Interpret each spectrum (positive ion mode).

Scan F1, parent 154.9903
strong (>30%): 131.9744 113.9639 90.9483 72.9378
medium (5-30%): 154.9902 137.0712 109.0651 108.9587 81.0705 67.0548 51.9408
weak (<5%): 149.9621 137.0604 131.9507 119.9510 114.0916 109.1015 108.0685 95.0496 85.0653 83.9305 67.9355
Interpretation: Reads as inorganic or metal-containing ion. Confidence 0.80. Eluted at 544 s.

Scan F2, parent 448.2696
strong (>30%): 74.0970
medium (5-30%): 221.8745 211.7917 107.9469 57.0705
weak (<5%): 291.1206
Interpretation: Candidate ion formulas, none certain: C25H38NO6+ 0.53. If C25H38NO6+: fragments: 74.0970 C4H12N+, 57.0705 C4H9+. Eluted at 542 s.

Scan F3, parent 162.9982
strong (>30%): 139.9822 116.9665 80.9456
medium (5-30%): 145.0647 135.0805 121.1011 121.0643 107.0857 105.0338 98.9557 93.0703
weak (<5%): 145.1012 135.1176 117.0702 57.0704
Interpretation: Reads as inorganic or metal-containing ion. This scan alone may not settle the call. Confidence 0.78. Eluted at 534 s.

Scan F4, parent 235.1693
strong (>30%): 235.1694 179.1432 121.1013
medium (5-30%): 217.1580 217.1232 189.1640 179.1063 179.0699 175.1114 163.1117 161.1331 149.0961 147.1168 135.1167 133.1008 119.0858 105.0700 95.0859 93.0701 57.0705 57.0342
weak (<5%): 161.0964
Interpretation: Likely formula C15H22O2 ([M+H]+, ion C15H23O2+). Confidence 0.88. Eluted at 531 s.
Annotated peaks: 235.1694 = C15H23O2+ precursor | 189.1640 = C14H21+ loss of CH2O2 | 179.1432 = C12H19O+ loss of C3H4O | 179.1063 = C11H15O2+ loss of C4H8 | 175.1114 = C12H15O+ loss of C3H8O | 163.1117 = C11H15O+ loss of C4H8O | 161.1331 = C12H17+ loss of C3H6O2 | 161.0964 = C11H13O+ loss of C4H10O | 149.0961 = C10H13O+ loss of C5H10O | 147.1168 = C11H15+ loss of C4H8O2 | 135.1167 = C10H15+ loss of C5H8O2 | 133.1008 = C10H13+ loss of C5H10O2 | 121.1013 = C9H13+ loss of C6H10O2 | 119.0858 = C9H11+ loss of C6H12O2 | 105.0700 = C8H9+ loss of C7H14O2 | 95.0859 = C7H11+ loss of C8H12O2 | 93.0701 = C7H9+ loss of C8H14O2 | 57.0705 = C4H9+ loss of C11H14O2 | 57.0342 = C3H5O+ loss of C12H18O

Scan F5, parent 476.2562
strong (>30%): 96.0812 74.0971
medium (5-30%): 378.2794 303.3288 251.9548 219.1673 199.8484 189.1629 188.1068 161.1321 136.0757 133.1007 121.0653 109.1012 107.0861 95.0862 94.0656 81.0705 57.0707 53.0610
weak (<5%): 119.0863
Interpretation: By mass alone: 136.0757 C8H10NO+, 121.0653 C8H9O+, 109.1012 C8H13+, 107.0861 C8H11+, 96.0812 C6H10N+, 95.0862 C7H11+, 94.0656 C6H8N+, 81.0705 C6H9+, 74.0971 C4H12N+. Eluted at 537 s.

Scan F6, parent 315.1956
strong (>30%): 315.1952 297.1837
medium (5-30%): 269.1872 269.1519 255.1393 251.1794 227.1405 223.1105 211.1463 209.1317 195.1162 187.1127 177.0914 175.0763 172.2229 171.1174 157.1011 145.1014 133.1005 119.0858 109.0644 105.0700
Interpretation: Ion formula C20H27O3+; adduct and structure open. Eluted at 532 s.

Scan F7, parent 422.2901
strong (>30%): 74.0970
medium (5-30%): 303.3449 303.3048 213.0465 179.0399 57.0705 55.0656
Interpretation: Tentative composition C24H40NO5+. This scan alone may not settle the call. Confidence 0.85. Eluted at 536 s.
Annotated peaks: 303.3048 = C22H39+ loss of C2HNO5 | 74.0970 = C4H12N+ | 57.0705 = C4H9+

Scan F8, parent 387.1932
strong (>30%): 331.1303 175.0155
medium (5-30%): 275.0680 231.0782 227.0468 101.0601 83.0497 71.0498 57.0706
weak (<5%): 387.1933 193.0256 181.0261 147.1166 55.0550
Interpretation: Tentative composition C21H27N2O5+. Confidence 0.75. Eluted at 545 s.
Annotated peaks: 387.1933 = C21H27N2O5+ precursor | 331.1303 = C17H19N2O5+ loss of C4H8 | 275.0680 = C13H11N2O5+ loss of C8H16 | 101.0601 = C5H9O2+ | 83.0497 = C5H7O+ | 71.0498 = C4H7O+ | 57.0706 = C4H9+

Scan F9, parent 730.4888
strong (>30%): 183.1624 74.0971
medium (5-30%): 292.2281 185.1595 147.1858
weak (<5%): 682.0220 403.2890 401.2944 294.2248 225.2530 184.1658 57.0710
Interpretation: Candidate ion formulas, none certain: C42H68NO9+ 0.58. Top candidate: [M+H]+ of C42H67NO9. If C42H68NO9+: fragment formulas: 292.2281 C18H30NO2+, 74.0971 C4H12N+. Eluted at 544 s.

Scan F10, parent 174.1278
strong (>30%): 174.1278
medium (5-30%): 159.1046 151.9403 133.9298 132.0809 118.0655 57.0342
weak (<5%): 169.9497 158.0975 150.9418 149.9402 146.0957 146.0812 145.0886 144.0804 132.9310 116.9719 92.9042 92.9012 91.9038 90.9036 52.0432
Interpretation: Likely 2,2,4-Trimethyl-1,2-dihydroquinoline, CC1=CC(C)(C)Nc2ccccc21 (C12H15N, [M+H]+). Eluted at 546 s.

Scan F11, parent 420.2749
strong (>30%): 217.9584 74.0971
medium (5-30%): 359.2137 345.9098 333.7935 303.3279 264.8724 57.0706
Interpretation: Tentative composition C24H38NO5+. This scan alone may not settle the call. Confidence 0.72. Eluted at 540 s.
Annotated peaks: 74.0971 = C4H12N+ | 57.0706 = C4H9+

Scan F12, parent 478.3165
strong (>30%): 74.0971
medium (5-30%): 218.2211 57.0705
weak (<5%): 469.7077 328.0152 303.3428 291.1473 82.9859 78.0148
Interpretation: By mass alone: 74.0971 C4H12N+, 57.0705 C4H9+. Candidate ion formulas, none certain: C27H44NO6+ 0.43. Eluted at 536 s.

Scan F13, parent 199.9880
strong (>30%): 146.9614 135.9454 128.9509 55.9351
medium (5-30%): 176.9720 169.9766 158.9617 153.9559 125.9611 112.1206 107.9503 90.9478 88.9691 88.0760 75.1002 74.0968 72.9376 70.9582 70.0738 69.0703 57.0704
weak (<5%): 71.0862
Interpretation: Reads as inorganic or metal-containing ion. Confidence 0.80. Eluted at 546 s.

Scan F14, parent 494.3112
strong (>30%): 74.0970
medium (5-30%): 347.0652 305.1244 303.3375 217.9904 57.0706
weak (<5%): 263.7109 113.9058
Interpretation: By mass alone: 74.0970 C4H12N+. Candidate ion formulas, none certain: C27H44NO7+ 0.18. Eluted at 534 s.

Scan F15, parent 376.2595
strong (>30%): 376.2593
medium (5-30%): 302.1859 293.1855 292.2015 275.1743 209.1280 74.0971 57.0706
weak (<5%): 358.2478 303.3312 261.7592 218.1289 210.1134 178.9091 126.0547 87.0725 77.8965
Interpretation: Likely CC(C)(C)C(=O)Nc1cc(NC(=O)C(C)(C)C)cc(NC(=O)C(C)(C)C)c1 (C21H33N3O3, [M+H]+). Eluted at 538 s.

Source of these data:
Source given for the study: environmental samples
MS platform: Q Exactive
Preparation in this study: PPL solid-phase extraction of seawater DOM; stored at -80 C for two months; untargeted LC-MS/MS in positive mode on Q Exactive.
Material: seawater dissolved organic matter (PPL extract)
Method: LC-MS/MS positive mode, Q Exactive
Setting: CTD cast seawater
Title: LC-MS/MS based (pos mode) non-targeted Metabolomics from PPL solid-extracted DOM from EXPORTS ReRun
Tags: dom, EXPORTS, Marine Metabolomics
